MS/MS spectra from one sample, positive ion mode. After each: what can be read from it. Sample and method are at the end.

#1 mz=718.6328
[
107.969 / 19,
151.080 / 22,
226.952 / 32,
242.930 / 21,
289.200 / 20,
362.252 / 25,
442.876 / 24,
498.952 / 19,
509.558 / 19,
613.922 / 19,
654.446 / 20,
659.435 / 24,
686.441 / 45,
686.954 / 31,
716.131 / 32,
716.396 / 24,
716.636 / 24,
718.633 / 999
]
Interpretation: Best ion formula, uncertain: C43H85NNaO5+. This ion alone may not settle the call. Retention 9.6 min.

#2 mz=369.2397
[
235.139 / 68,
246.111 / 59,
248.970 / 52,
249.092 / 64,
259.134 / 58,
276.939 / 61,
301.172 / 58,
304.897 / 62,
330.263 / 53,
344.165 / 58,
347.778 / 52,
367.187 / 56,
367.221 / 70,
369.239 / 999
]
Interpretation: Best ion formula, uncertain: C22H34NaO3+. A better scan would help confirm this. Retention 7.6 min.

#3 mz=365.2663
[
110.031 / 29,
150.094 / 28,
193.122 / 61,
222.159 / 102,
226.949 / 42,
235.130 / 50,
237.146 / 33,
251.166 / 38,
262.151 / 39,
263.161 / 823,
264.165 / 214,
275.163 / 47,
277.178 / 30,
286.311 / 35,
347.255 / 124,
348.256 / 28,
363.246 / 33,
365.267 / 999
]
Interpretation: Neutral losses: H2O to 347.255. Best ion formula, uncertain: C20H38NaO4+. Retention 8.6 min.

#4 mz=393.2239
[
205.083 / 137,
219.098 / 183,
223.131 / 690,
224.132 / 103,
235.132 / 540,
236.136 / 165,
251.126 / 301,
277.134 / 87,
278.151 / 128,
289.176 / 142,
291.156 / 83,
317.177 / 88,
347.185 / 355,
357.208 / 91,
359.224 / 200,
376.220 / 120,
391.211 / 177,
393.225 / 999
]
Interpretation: Best ion formula, uncertain: C20H34NaO6+. A better scan would help confirm this. Retention 5.4 min.

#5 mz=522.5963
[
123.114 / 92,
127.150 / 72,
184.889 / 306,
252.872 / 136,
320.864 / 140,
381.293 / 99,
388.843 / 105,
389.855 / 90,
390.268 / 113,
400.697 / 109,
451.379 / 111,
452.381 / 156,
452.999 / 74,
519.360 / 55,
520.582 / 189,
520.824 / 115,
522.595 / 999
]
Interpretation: Best ion formula, uncertain: C36H76N+. A better scan would help confirm this. Some main peaks are unassigned, so the spectrum may be mixed. Retention 10.3 min.

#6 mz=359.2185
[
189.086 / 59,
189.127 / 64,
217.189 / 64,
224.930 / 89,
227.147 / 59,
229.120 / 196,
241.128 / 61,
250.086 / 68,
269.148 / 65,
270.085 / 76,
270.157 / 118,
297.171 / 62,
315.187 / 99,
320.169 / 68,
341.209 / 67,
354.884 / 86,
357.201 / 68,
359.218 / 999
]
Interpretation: Neutral losses: H2O to 341.209. Ion formula C20H32NaO4+; adduct and structure open. A better scan would help confirm this. Retention 6.7 min.

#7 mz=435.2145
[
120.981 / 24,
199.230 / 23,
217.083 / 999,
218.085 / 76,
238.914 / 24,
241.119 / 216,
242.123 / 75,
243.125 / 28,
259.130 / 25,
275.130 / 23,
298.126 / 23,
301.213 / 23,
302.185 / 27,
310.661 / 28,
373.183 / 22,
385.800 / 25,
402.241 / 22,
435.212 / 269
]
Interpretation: Best ion formula, uncertain: C25H32NaO5+. Retention 8.8 min.

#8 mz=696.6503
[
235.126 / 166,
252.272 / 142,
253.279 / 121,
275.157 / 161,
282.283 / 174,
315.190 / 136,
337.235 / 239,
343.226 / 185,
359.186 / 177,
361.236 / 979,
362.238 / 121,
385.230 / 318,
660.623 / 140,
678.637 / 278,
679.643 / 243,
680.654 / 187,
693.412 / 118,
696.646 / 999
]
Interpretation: Neutral losses: H2O to 678.637, 2 H2O to 660.623. Fragments: 678.637 C43H84NO4+, 660.623 C43H82NO3+, 337.235 C20H33O4+. Best ion formula, uncertain: C43H86NO5+. Retention 7.8 min.

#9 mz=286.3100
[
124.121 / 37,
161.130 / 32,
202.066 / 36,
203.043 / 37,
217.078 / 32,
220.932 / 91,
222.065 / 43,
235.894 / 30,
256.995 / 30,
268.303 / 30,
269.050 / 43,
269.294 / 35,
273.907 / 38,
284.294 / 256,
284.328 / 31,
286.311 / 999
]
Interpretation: Ion formula C18H40NO+; adduct and structure open. A better scan would help confirm this. Retention 9.2 min.

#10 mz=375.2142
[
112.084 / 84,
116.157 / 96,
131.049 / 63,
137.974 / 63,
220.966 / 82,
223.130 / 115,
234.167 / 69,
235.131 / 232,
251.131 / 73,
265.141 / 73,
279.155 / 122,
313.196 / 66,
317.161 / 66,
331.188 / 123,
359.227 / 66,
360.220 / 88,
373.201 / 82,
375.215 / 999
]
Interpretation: Fragments: 279.155 C14H24NaO4+, 131.049 C9H7O+. Best ion formula, uncertain: C20H32NaO5+. Retention 5.4 min.

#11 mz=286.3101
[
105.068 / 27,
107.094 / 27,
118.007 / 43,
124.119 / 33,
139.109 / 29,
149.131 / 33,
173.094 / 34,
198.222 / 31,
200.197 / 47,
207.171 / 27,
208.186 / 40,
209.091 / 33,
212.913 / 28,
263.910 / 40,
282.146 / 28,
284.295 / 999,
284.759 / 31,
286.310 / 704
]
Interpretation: Best ion formula, uncertain: C18H40NO+. A better scan would help confirm this. Retention 9.2 min.

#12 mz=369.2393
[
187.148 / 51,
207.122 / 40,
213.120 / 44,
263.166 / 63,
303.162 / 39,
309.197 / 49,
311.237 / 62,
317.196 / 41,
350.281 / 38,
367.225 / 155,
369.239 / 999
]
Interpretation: Ion formula C22H34NaO3+; adduct and structure open. A better scan would help confirm this. Retention 7.6 min.

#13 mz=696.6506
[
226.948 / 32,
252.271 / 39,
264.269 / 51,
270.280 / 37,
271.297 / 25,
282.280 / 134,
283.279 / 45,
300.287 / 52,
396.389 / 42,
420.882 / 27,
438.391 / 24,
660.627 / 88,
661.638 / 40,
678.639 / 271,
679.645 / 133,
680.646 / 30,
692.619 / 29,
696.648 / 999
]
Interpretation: Neutral losses: H2O to 678.639, 2 H2O to 660.627. Peaks explained: 678.639 C43H84NO4+, 660.627 C43H82NO3+, 300.287 C18H38NO2+, 282.280 C18H36NO+. Probably Cer 43:1;O4, C43H85NO5, as [M+H]+. Retention 10.0 min.

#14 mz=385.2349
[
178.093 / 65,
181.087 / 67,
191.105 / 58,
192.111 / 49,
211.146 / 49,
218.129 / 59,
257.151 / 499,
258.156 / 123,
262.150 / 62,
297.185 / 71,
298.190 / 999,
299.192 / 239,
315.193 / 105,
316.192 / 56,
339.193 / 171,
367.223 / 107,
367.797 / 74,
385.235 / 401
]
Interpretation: Neutral losses: H2O to 367.223, C2H6O to 339.193. Best ion formula, uncertain: C22H34NaO4+. A better scan would help confirm this. Retention 7.5 min.

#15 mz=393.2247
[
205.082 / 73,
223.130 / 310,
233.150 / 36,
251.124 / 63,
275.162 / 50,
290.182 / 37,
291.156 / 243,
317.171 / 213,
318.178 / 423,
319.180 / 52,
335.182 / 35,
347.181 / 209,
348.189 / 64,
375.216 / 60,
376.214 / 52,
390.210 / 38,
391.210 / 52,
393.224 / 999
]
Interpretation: Neutral losses: H2O to 375.216, C2H6O to 347.181. Fragment formulas: 375.216 C20H32NaO5+, 347.181 C18H28NaO5+, 251.124 C12H20NaO4+, 233.150 C13H22NaO2+, 223.130 C11H20NaO3+, 205.082 C10H14NaO3+. Best ion formula, uncertain: C20H34NaO6+. Retention 5.0 min.

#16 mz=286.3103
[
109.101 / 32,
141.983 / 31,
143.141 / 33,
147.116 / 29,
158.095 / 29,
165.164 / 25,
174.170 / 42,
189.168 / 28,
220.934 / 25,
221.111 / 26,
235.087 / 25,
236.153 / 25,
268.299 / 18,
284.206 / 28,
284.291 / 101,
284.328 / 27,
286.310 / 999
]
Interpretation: Neutral losses: H2O to 268.299. Best ion formula, uncertain: C18H40NO+. A better scan would help confirm this. Retention 9.3 min.

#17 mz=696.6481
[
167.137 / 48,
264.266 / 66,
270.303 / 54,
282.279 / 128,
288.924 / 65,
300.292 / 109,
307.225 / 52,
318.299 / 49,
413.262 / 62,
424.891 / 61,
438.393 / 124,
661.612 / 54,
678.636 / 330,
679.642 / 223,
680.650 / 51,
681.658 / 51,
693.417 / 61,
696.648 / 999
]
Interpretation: Neutral losses: H2O to 678.636, H2O + NH3 to 661.612. Peaks explained: 678.636 C43H84NO4+, 282.279 C18H36NO+. Probably Cer 43:1;O4, C43H85NO5, as [M+H]+. Retention 8.4 min.

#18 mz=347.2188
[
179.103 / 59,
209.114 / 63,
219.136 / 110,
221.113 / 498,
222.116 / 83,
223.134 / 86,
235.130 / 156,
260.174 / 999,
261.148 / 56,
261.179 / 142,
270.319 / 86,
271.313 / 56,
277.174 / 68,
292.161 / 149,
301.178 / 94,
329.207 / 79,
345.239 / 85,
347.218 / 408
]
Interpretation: Best ion formula, uncertain: C21H31O4+. A better scan would help confirm this. Some main peaks are unassigned, so the spectrum may be mixed. Retention 7.1 min.

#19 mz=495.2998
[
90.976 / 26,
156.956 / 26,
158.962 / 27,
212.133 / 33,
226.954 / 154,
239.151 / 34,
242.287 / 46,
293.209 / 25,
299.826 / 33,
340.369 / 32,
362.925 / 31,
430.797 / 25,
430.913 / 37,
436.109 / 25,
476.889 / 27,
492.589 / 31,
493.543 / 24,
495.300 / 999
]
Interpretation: Ion formula C29H45NaO3P+; adduct and structure open. This ion alone may not settle the call. Retention 10.3 min.

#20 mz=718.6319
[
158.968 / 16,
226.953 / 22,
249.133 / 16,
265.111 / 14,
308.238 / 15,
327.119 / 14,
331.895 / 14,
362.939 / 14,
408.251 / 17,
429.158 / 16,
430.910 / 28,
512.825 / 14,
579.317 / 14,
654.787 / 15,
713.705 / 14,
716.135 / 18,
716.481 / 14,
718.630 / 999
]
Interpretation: Best ion formula, uncertain: C43H85NNaO5+. This ion alone may not settle the call. Retention 9.1 min.

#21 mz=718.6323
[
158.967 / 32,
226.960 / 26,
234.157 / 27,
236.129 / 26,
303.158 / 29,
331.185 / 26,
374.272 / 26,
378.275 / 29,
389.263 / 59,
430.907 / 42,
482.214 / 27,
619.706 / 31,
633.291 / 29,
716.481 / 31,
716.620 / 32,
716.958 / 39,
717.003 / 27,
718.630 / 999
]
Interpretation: Best ion formula, uncertain: C43H85NNaO5+. This ion alone may not settle the call. Retention 8.6 min.

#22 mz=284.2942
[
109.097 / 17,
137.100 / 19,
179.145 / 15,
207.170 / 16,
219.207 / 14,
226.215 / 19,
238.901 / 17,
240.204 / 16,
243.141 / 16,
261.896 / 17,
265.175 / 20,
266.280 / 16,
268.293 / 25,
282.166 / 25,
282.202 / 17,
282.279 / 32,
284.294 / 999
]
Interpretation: Best ion formula, uncertain: C18H38NO+. Retention 10.4 min.

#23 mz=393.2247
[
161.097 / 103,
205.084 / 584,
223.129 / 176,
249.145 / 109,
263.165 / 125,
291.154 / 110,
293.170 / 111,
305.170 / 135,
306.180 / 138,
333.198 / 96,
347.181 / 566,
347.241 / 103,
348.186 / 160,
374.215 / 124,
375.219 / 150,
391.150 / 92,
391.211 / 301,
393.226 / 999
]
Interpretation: Neutral losses: C2H6O to 347.181. Best ion formula, uncertain: C20H34NaO6+. A better scan would help confirm this. Retention 4.7 min.

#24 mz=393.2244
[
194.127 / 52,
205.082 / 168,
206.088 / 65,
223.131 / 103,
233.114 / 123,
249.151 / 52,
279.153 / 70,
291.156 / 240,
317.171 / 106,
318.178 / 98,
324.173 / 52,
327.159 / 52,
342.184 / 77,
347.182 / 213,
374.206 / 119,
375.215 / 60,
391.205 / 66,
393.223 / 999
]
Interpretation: Neutral losses: H2O to 375.215, C2H6O to 347.182. Best ion formula, uncertain: C20H34NaO6+. A better scan would help confirm this. Retention 5.2 min.

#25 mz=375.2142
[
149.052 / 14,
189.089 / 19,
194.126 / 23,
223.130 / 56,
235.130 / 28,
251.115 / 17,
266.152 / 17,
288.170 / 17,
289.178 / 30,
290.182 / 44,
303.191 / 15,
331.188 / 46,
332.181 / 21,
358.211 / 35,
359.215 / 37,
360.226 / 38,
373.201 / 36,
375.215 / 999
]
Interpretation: Best ion formula, uncertain: C20H32NaO5+. Retention 5.5 min.

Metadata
Organism or sample type: Cyanobacteria
Acquired on: maXis
Preparation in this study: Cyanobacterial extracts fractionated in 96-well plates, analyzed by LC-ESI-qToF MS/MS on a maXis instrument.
Method: LC-ESI-qToF MS/MS, maXis
Project: Cyanobacteria
MassIVE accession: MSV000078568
